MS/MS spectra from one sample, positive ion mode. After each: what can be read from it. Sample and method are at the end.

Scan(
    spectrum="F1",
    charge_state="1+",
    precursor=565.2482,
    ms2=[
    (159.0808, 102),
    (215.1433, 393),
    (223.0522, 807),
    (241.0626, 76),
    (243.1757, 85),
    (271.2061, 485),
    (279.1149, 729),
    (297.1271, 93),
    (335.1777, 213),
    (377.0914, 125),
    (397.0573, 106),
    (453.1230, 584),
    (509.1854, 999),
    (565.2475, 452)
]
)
Ion formula probably C29H43O7P2+. Estimated probability 0.58. Retention 739 s.
Peak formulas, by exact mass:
- 159.0808 C11H11O+
- 215.1433 C15H19O+
- 223.0522 C11H12O3P+
- 241.0626 C11H14O4P+
- 243.1757 C17H23O+
- 271.2061 C19H27O+
- 279.1149 C15H20O3P+
- 377.0914 C15H23O7P2+
- 453.1230 C21H27O7P2+
- 509.1854 C25H35O7P2+
- 565.2475 precursor

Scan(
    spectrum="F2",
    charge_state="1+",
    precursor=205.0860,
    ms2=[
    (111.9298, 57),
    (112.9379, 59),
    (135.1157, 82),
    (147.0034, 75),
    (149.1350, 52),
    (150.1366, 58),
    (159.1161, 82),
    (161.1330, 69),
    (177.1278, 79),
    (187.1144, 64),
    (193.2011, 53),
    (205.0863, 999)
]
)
Ion formula probably C12H13O3+. This scan alone may not settle the call. Retention 742 s.

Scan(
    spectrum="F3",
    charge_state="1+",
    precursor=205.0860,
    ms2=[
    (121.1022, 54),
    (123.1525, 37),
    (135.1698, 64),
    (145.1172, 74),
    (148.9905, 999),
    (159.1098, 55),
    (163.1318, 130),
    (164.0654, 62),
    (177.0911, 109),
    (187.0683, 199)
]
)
Ion formula probably C12H13O3+. This scan alone may not settle the call. Much of the strong signal is not assigned to this ion. Retention 743 s.

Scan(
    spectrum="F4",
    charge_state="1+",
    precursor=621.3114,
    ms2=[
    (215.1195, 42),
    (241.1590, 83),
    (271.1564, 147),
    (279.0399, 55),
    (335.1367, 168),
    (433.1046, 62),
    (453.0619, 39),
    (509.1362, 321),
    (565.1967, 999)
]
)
Ion formula C33H51O7P2+; adduct and structure open. This scan alone may not settle the call. Much of the strong signal is not assigned to this ion. Retention 746 s.

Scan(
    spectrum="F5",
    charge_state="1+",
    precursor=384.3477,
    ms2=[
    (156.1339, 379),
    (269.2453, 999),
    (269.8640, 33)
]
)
Ion formula C23H46NO3+; adduct and structure open. This scan alone may not settle the call. Retention 746 s.

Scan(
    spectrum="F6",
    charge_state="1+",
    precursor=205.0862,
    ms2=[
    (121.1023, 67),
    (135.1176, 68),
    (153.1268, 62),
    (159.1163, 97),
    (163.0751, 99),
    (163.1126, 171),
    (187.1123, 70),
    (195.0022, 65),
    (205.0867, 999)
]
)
Ion formula probably C12H13O3+. This scan alone may not settle the call. Retention 753 s.

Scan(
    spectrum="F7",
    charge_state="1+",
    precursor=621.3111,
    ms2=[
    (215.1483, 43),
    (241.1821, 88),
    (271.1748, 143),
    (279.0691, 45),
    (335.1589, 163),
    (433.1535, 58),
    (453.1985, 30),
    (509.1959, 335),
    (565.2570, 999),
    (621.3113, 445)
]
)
Ion formula C33H51O7P2+; adduct and structure open. This scan alone may not settle the call. Much of the strong signal is not assigned to this ion. Retention 760 s.

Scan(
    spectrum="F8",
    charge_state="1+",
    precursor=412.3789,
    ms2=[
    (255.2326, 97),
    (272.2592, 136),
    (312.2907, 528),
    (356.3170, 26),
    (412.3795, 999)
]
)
Ion C25H50NO3+, likely [M+H]+ of C25H49NO3; structure open. Estimated probability 0.89. Retention 761 s.
Structure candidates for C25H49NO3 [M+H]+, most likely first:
- CCCCCCCCCCCCCC(=O)OCCN1C(C)(C)CC(O)CC1(C)C (in silico): 18%
- something else: 82%
Peak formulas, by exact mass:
- 255.2326 C16H31O2+
- 272.2592 C16H34NO2+
- 312.2907 C19H38NO2+
- 356.3170 C21H42NO3+
- 412.3795 precursor

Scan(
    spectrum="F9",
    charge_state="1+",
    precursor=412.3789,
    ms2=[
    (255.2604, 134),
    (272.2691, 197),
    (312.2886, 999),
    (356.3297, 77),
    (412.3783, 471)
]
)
Ion C25H50NO3+, likely [M+H]+ of C25H49NO3; structure open. Likely class: Fatty Acyls. This scan alone may not settle the call. Estimated probability 0.84. Retention 761 s.
Structure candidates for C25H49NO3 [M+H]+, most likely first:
- CCCCCCCCCCCCCC(=O)OCCN1C(C)(C)CC(O)CC1(C)C (in silico): 16%
- something else: 84%
Peak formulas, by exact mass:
- 312.2886 C19H38NO2+
- 412.3783 precursor

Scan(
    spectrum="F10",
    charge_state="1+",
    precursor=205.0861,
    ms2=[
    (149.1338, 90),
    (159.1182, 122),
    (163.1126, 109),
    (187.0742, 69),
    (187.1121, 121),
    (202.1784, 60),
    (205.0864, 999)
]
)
Ion formula probably C12H13O3+. This scan alone may not settle the call. Retention 762 s.

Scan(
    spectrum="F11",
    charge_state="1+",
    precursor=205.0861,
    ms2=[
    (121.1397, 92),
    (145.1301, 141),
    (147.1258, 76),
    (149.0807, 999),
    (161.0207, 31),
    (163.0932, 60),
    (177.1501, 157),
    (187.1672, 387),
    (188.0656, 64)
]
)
Ion formula probably C12H13O3+. This scan alone may not settle the call. Much of the strong signal is not assigned to this ion. Retention 762 s.

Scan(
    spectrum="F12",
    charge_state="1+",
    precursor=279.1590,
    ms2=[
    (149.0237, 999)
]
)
Ion C16H23O4+, likely [M+H]+ of C16H22O4; structure open. Estimated probability 0.86. Retention 768 s.
Structure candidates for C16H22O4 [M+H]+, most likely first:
- Octyl hydrogen phthalate, CCCCCCCCOC(=O)c1ccccc1C(=O)O: 30%
- Diisobutyl phthalate, CC(C)COC(=O)c1ccccc1C(=O)OCC(C)C: 5%
- Dibutyl phthalate, CCCCOC(=O)c1ccccc1C(=O)OCCCC: 5%
- something else: 60%
Peak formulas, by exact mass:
- 149.0237 C8H5O3+

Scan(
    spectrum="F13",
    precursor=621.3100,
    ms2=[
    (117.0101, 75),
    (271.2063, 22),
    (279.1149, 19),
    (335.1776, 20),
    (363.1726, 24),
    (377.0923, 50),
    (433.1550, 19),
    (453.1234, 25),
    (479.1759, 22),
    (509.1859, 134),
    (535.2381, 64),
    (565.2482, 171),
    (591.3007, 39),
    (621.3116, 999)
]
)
Ion formula probably C33H51O7P2+. Estimated probability 0.62. Retention 769 s.
Structure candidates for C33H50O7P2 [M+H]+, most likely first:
- CC(C)(C)c1ccc(OP2OCC3(CO2)COP(=O)(Oc2ccc(C(C)(C)C)cc2C(C)(C)C)OC3)c(C(C)(C)C)c1: 39%
- something else: 61%
Peak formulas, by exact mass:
- 271.2063 C19H27O+
- 377.0923 C15H23O7P2+
- 433.1550 C19H31O7P2+
- 453.1234 C21H27O7P2+
- 479.1759 C24H33O6P2+
- 509.1859 C25H35O7P2+
- 535.2381 C28H41O6P2+
- 565.2482 C29H43O7P2+
- 591.3007 C32H49O6P2+
- 621.3116 precursor

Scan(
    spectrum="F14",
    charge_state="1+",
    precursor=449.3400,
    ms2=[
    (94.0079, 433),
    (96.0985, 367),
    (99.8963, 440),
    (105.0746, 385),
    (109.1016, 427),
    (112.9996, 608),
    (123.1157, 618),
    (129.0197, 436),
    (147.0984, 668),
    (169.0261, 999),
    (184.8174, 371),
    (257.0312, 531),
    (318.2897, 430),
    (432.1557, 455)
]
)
Ion formula probably C26H45N2O4+. This scan alone may not settle the call. Retention 771 s.

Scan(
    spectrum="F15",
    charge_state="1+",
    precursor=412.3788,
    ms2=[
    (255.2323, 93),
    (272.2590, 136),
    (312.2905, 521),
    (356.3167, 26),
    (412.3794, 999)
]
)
Ion C25H50NO3+, likely [M+H]+ of C25H49NO3; structure open. Estimated probability 0.88. Retention 772 s.
Structure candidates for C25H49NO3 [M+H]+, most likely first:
- CCCCCCCCCCCCCC(=O)OCCN1C(C)(C)CC(O)CC1(C)C (in silico): 18%
- something else: 82%
Peak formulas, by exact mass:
- 255.2323 C16H31O2+
- 272.2590 C16H34NO2+
- 312.2905 C19H38NO2+
- 356.3167 C21H42NO3+
- 412.3794 precursor

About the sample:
Sample origin: Homo sapiens
Acquired on: LTQ Velos ETD
Material: cerebrospinal fluid
Method: LC-MS/MS lipidomics, positive mode
Clinical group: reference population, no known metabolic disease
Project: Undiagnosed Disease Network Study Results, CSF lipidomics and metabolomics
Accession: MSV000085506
